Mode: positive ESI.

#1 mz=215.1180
215.118, 1.00 precursor
137.071, 0.68 C7H9N2O+ (loss of C6H6)
97.065, 0.12 C6H9O+
123.081, 0.06 C8H11O+ (loss of C5H4N2)
109.076, 0.06 C6H9N2+
116.071, 0.06
99.044, 0.04
70.066, 0.03 C4H8N+
100.076, 0.03 C5H10NO+
198.092, 0.02
181.123, 0.02
198.130, 0.02
91.054, 0.02
95.086, 0.02
174.091, 0.02
59.050, 0.02
138.075, 0.02
88.113, 0.02
97.076, 0.02
69.070, 0.02
55.055, 0.01
[M+H]+ of C13H14N2O; a weak lead is Butrepyrazinone, Cc1nc(Cc2ccccc2)c(=O)[nH]c1C or something close to it. Estimated probability 0.51. Elutes at 3.4 min.
Ranked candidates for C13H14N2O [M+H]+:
- Butrepyrazinone, Cc1nc(Cc2ccccc2)c(=O)[nH]c1C (0.39)
- 5-benzyl-4,6-dimethyl-1H-pyrimidin-2-one, Cc1nc(=O)[nH]c(C)c1Cc1ccccc1 (0.04)
- something else (0.57)

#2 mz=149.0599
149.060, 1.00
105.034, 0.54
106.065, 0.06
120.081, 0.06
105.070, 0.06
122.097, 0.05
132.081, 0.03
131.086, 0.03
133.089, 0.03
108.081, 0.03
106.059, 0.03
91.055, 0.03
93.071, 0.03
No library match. Formula candidates: C9H9O2+ 0.84. If C9H9O2+: assigned ions: 105.070 C8H9+, 105.034 C7H5O+, 93.071 C7H9+, 91.055 C7H7+. Neutral losses: CO2 to 105.070. Elutes at 3.2 min.

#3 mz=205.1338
190.159, 1.00
84.960, 0.46
180.102, 0.43
190.123, 0.32
162.091, 0.27 C10H12NO+ (loss of C2H5N)
84.081, 0.26 C5H10N+
179.155, 0.25
188.107, 0.23 C12H14NO+ (loss of NH3)
70.065, 0.22 C4H8N+
151.123, 0.21 C9H15N2+ (loss of C3H2O)
148.112, 0.21 C10H14N+ (loss of C2H3NO)
125.986, 0.20
150.091, 0.18 C9H12NO+ (loss of C3H5N)
148.076, 0.18 C9H10NO+ (loss of C3H7N)
136.076, 0.17 C8H10NO+ (loss of C4H7N)
134.097, 0.17 C9H12N+ (loss of C3H5NO)
91.054, 0.17 C7H7+
190.086, 0.15
151.087, 0.15 C8H11N2O+ (loss of C4H6)
105.070, 0.15 C8H9+
179.118, 0.15 C10H15N2O+ (loss of C2H2)
136.112, 0.15 C9H14N+ (loss of C3H3NO)
189.103, 0.14 C11H13N2O+ (loss of CH4)
97.065, 0.14 C6H9O+
165.138, 0.13
121.102, 0.12 C9H13+ (loss of C3H4N2O)
108.045, 0.12 C6H6NO+ (loss of C6H11N)
162.128, 0.12 C11H16N+ (loss of HNCO)
Tentative composition C12H17N2O+. Estimated probability 0.53. Elutes at 3.3 min.

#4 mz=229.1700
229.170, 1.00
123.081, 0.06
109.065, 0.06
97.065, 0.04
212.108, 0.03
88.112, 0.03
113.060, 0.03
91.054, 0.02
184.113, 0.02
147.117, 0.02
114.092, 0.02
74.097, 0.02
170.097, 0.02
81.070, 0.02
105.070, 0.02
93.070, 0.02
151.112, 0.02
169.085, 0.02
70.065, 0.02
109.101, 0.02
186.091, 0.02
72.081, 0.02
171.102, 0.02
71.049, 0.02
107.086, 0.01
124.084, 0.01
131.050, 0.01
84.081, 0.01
Tentative composition C15H21N2+. Elutes at 3.4 min.

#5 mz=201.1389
201.139, 1.00 precursor
72.081, 0.13 C4H10N+
156.138, 0.04
123.056, 0.04
173.108, 0.04 C11H13N2+ (loss of C2H4)
123.081, 0.04
95.086, 0.03 C7H11+
159.091, 0.03 C10H11N2+ (loss of C3H6)
184.076, 0.02
128.144, 0.02
158.096, 0.02 C11H12N+ (loss of C2H5N)
167.107, 0.02
91.054, 0.02 C7H7+
175.087, 0.02
184.111, 0.02
81.070, 0.02 C6H9+
85.065, 0.02
186.115, 0.02 C12H14N2+•
183.150, 0.02
84.081, 0.02 C5H10N+
160.075, 0.02
103.092, 0.02
Tentative composition C13H17N2+. Estimated probability 0.89. Elutes at 3.2 min.

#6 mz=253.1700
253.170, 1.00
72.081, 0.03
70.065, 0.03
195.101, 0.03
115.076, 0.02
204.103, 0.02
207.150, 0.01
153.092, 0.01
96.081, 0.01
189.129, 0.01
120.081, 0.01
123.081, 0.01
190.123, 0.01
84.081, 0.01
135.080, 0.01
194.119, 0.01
Tentative composition C17H21N2+. Elutes at 3.2 min.

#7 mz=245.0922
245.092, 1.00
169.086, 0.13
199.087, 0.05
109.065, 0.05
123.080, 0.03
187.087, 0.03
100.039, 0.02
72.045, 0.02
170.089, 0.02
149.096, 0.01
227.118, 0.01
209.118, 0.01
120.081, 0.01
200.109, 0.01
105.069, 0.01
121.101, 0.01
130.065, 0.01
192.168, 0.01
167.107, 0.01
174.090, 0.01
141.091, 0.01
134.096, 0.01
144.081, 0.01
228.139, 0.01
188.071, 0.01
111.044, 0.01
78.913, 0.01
Composition C13H13N2O3+; not identified further. Elutes at 3.4 min.

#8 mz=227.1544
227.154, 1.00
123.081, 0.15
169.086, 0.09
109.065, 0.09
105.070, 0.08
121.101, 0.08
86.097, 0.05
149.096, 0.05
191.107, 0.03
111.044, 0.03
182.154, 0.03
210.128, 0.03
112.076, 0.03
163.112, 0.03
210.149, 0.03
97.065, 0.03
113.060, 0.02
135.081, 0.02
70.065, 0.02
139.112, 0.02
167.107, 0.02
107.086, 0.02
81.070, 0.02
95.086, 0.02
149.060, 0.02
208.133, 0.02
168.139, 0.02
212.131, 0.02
Ion C15H19N2+, likely [M+H]+ of C15H18N2; structure open. Elutes at 3.3 min.

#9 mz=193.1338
102.091, 1.00 C5H12NO+ (loss of C6H5N)
153.102, 0.15 C8H13N2O+ (loss of C3H4)
178.123, 0.14
150.128, 0.13 C10H16N+ (loss of HNCO)
70.065, 0.10 C4H8N+
111.092, 0.08 C6H11N2+ (loss of C5H6O)
125.071, 0.08 C6H9N2O+ (loss of C5H8)
137.097, 0.07 C9H13O+ (loss of C2H4N2)
139.087, 0.06 C7H11N2O+ (loss of C4H6)
122.060, 0.06 C7H8NO+ (loss of C4H9N)
89.060, 0.05
107.085, 0.05 C8H11+ (loss of C3H6N2O)
178.087, 0.05
135.117, 0.05 C10H15+ (loss of CH2N2O)
167.155, 0.05
69.070, 0.05 C5H9+
159.117, 0.05
164.071, 0.05
84.081, 0.04 C5H10N+
96.081, 0.04 C6H10N+ (loss of C5H7NO)
152.094, 0.04
57.070, 0.04
153.139, 0.04
111.081, 0.04
121.101, 0.04
153.092, 0.04
124.076, 0.04
164.107, 0.04
Tentative composition C11H17N2O+. Estimated probability 0.53. Elutes at 3.4 min.

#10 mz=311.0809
156.077, 1.00 C6H10N3O2+
156.012, 0.58 C6H6NO2S+
158.007, 0.55
157.081, 0.47
157.015, 0.35
108.045, 0.34 C6H6NO+
246.106, 0.26
92.049, 0.23 C6H6N+
245.103, 0.20 C12H13N4O2+ (loss of H2O2S)
219.026, 0.13
93.053, 0.11
109.048, 0.10
218.023, 0.09 C6H8N3O4S+ (loss of C6H7N)
134.060, 0.08 C8H8NO+
155.068, 0.07
158.082, 0.07
220.019, 0.07
[M+H]+ of C12H14N4O4S, probably Sulfadimethoxine, COc1cc(NS(=O)(=O)c2ccc(N)cc2)nc(OC)n1. Estimated probability 0.77. Elutes at 3.4 min.
Ranked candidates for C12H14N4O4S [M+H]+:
- Sulfadimethoxine, COc1cc(NS(=O)(=O)c2ccc(N)cc2)nc(OC)n1 (0.77)
- sulphamoprine, COc1cc(OC)nc(NS(=O)(=O)c2ccc(N)cc2)n1 (0.09)
- Sulfadoxine, COc1ncnc(NS(=O)(=O)c2ccc(N)cc2)c1OC (0.05)
- something else (0.09)

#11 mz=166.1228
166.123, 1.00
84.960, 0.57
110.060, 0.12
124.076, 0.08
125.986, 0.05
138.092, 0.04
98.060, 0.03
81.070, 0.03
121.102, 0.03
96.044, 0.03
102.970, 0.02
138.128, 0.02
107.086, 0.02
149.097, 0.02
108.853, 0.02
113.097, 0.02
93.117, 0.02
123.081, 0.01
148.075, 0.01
Tentative composition C10H16NO+. Elutes at 3.4 min.

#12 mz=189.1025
163.123, 1.00
174.092, 0.75
146.097, 0.53 C10H12N+ (loss of HNCO)
124.076, 0.33 C7H10NO+ (loss of C4H3N)
148.113, 0.31
160.076, 0.29 C10H10NO+ (loss of CH3N)
110.060, 0.29 C6H8NO+ (loss of C5H5N)
96.044, 0.27 C5H6NO+ (loss of C6H7N)
150.092, 0.24 C9H12NO+ (loss of C2HN)
149.071, 0.24 C8H9N2O+ (loss of C3H4)
135.092, 0.22 C8H11N2+ (loss of C3H2O)
108.081, 0.21 C7H10N+ (loss of C4H3NO)
164.108, 0.21
149.108, 0.20
132.081, 0.20 C9H10N+ (loss of C2H3NO)
123.064, 0.19
70.065, 0.19 C4H8N+
131.086, 0.19 C10H11+ (loss of CH2N2O)
120.081, 0.18 C8H10N+ (loss of C3H3NO)
82.065, 0.18 C5H8N+
105.963, 0.17
94.065, 0.17 C6H8N+ (loss of C5H5NO)
91.055, 0.16 C7H7+ (loss of C4H6N2O)
122.061, 0.16 C7H8NO+ (loss of C4H5N)
81.070, 0.14 C6H9+
96.081, 0.14 C6H10N+ (loss of C5H3NO)
135.056, 0.14 C7H7N2O+ (loss of C4H6)
80.049, 0.13 C5H6N+
Composition C11H13N2O+; not identified further. This scan alone may not settle the call. Estimated probability 0.94. Elutes at 3.2 min.

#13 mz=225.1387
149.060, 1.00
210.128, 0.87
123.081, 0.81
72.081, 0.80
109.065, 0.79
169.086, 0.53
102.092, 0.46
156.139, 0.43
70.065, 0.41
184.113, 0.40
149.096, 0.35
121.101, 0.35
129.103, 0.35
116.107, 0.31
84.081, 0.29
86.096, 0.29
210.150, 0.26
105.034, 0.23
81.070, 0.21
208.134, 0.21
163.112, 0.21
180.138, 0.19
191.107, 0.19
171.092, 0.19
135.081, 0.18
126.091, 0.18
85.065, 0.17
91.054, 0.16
Tentative composition C15H17N2+. May be an in-source fragment. Much of the strong signal is not assigned to this ion. Elutes at 3.2 min.

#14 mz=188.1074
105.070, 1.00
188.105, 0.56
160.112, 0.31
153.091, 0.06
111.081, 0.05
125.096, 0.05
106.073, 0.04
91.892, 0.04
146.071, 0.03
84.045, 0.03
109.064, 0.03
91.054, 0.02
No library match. Formula candidates: C12H14NO+ 0.84. If C12H14NO+: main product ions: 160.112 C11H14N+, 111.081 C7H11O+, 105.070 C8H9+. Neutral losses: CO to 160.112. Elutes at 3.4 min.

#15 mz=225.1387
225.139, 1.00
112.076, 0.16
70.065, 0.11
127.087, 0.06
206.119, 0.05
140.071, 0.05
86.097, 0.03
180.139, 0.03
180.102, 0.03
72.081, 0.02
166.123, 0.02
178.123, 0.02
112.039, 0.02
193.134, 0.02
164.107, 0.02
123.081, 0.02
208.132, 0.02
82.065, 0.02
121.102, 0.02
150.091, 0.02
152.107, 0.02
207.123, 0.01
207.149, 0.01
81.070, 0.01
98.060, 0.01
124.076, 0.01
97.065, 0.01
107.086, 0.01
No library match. No formula scored well. By mass alone: 86.097 C5H12N+, 81.070 C6H9+, 72.081 C4H10N+. Often a marker: 86.097 (leucine or isoleucine immonium); isomers are possible. Elutes at 3.2 min.

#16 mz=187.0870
96.044, 1.00 C5H6NO+ (loss of C6H5N)
91.054, 0.94 C7H7+ (loss of C4H4N2O)
111.081, 0.40
161.108, 0.35
125.096, 0.34
119.069, 0.31
147.092, 0.29
162.092, 0.23
92.058, 0.21
153.091, 0.20
118.066, 0.19 C8H8N+ (loss of C3H3NO)
110.060, 0.19 C6H8NO+ (loss of C5H3N)
148.076, 0.17 C9H10NO+ (loss of C2HN)
144.081, 0.16 C10H10N+ (loss of HNCO)
171.092, 0.16
172.076, 0.16
174.080, 0.15 C10H10N2O+•
160.112, 0.14
83.086, 0.13
131.086, 0.11 C10H11+ (loss of CN2O)
161.071, 0.10 C9H9N2O+ (loss of C2H2)
146.096, 0.10
105.085, 0.09
87.118, 0.09
117.890, 0.08
90.001, 0.08
90.024, 0.08
Tentative composition C11H11N2O+. This scan alone may not settle the call. Estimated probability 0.78. Elutes at 3.3 min.
Ranked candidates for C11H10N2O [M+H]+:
- Amphenidone, Nc1cccc(-n2ccccc2=O)c1 (0.15)
- something else (0.85)

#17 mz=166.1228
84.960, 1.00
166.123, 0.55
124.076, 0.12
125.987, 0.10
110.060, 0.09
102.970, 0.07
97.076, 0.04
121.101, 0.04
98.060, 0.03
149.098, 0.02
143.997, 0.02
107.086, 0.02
Tentative composition C10H16NO+. Much of the strong signal is not assigned to this ion. Elutes at 3.3 min.

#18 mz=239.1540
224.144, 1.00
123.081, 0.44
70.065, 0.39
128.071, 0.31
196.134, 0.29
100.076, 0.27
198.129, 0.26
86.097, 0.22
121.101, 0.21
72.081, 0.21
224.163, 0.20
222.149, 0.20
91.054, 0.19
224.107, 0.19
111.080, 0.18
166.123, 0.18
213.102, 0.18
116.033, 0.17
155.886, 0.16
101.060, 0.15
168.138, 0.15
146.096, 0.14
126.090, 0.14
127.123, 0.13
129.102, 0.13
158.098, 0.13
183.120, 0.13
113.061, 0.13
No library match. No formula scored well. By mass alone: 121.101 C9H13+, 91.054 C7H7+, 86.097 C5H12N+, 72.081 C4H10N+, 70.065 C4H8N+. Often a marker: 91.054 (benzyl or tropylium), 86.097 (leucine or isoleucine immonium), 70.065 (proline immonium); isomers are possible. Elutes at 3.4 min.

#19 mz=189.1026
189.103, 1.00 precursor
105.070, 0.13 C8H9+ (loss of C3H4N2O)
106.073, 0.02
94.943, 0.02
125.097, 0.02
146.913, 0.02
69.070, 0.01 C5H9+
52.034, 0.01
Composition C11H13N2O+; not identified further. This scan alone may not settle the call. Estimated probability 0.94. Elutes at 3.4 min.

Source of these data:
Sample origin: Homo sapiens
Mass spectrometer: Q Exactive
Sample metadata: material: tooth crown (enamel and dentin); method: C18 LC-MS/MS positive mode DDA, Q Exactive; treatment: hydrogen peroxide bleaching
Data set: phase 3 300 human teeth samples
Tags: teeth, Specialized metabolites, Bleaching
